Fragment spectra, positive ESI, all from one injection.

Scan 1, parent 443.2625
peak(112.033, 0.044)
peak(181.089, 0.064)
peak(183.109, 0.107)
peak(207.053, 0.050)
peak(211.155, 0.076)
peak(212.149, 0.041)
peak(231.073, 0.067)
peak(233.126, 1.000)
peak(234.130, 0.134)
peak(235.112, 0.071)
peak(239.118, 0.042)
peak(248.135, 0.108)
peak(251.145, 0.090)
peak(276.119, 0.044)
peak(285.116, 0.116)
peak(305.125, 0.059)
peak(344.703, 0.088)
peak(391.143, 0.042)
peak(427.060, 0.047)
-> Composition C22H36N4NaO4+; not identified further. A better scan would help confirm this. Retention 103 s.
Peak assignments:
  211.155: C10H19N4O+
  231.073: C10H12N2NaO3+
  235.112: C17H15O+
  248.135: C11H19N3NaO2+ loss of C11H17NO2
  276.119: C13H19NNaO4+ loss of C9H17N3

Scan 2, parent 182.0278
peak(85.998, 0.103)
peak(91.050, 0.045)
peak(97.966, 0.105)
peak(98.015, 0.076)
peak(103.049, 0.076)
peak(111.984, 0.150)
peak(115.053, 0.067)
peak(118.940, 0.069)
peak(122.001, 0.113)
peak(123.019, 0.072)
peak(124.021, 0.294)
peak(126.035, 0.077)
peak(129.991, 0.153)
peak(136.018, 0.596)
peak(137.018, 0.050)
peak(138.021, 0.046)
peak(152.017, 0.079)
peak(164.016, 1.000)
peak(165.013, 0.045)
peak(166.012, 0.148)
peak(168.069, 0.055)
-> Likely formula C8H7NO2S ([M+H]+, ion C8H8NO2S+). Retention 109 s.
Peak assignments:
  111.984: C4H2NOS+ loss of C4H6O
  124.021: C6H6NS+ loss of C2H2O2
  126.035: C6H8NS+ loss of C2O2
  152.017: C7H6NOS+ loss of CH2O
  164.016: C8H6NOS+ loss of H2O

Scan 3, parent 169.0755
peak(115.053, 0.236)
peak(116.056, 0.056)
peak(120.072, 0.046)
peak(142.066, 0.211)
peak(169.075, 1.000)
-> [M+H]+ of C11H8N2; best candidate, uncertain: Norharman, c1ccc2c(c1)[nH]c1cnccc12. Retention 98 s.
Ranked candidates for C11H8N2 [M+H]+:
  Norharman, c1ccc2c(c1)[nH]c1cnccc12: 0.52
  5-Carboline, c1ccc2c(c1)[nH]c1ccncc12: 0.04
  something else: 0.44
Peak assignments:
  115.053: C9H7+ loss of C2H2N2
  142.066: C10H8N+ loss of HCN
  169.075: C11H9N2+ precursor

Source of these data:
Acquired on: microTOF LC
Preparation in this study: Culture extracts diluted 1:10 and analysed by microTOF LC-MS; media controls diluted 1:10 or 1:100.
This injection: medium: R5 medium; run type: medium control
Data set: Streptomyces species QL37 standards
Repository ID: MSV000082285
